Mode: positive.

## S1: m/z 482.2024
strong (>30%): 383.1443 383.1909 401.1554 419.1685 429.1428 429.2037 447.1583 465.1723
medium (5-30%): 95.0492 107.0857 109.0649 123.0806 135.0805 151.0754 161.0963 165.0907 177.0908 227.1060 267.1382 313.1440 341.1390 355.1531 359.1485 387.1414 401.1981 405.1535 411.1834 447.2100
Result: C23H32NO10+; most likely C23H28O10 as [M+NH4]+. No structure assigned. RT = 344 s

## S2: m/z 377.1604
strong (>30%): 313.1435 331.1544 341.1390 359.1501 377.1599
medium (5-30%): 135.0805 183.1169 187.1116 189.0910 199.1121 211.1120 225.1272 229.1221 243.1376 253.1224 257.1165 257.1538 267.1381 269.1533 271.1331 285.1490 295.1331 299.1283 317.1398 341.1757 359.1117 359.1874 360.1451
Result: Composition C20H25O7+; not identified further. RT = 344 s.
Fragment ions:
135.0805 C9H11O+
183.1169 C14H15+ loss of C6H10O7
187.1116 C13H15O+ loss of C7H10O6
189.0910 C12H13O2+ loss of C8H12O5
199.1121 C14H15O+ loss of C6H10O6
211.1120 C15H15O+ loss of C5H10O6
225.1272 C16H17O+ loss of C4H8O6
229.1221 C15H17O2+ loss of C5H8O5
243.1376 C16H19O2+ loss of C4H6O5
253.1224 C17H17O2+ loss of C3H8O5
257.1165 C16H17O3+ loss of C4H8O4
257.1538 C17H21O2+ loss of C3H4O5
267.1381 C18H19O2+ loss of C2H6O5
269.1533 C18H21O2+ loss of C2H4O5
271.1331 C17H19O3+ loss of C3H6O4
285.1490 C18H21O3+ loss of C2H4O4
295.1331 C19H19O3+ loss of CH6O4
299.1283 C18H19O4+ loss of C2H6O3
313.1435 C19H21O4+ loss of CH2O2 + H2O
331.1544 C19H23O5+ loss of CH2O2
341.1390 C20H21O5+ loss of 2 H2O
377.1599 precursor

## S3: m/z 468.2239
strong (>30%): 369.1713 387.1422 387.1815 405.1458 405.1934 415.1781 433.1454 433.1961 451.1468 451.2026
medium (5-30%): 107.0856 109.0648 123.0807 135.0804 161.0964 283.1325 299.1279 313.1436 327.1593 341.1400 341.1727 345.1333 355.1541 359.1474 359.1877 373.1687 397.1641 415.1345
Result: C23H34NO9+; most likely C23H30O9 as [M+NH4]+. No structure assigned. RT = 353 s

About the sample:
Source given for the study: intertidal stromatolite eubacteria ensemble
Instrument: Q Exactive
Preparation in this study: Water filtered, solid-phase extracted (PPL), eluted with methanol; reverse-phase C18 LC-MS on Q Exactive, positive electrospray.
Sample: site: S1; material: pool water (dissolved organic matter); setting: stromatolite barrage pool; extract: methanol (100%); method: C18 reverse phase, positive ESI, Q Exactive
Project: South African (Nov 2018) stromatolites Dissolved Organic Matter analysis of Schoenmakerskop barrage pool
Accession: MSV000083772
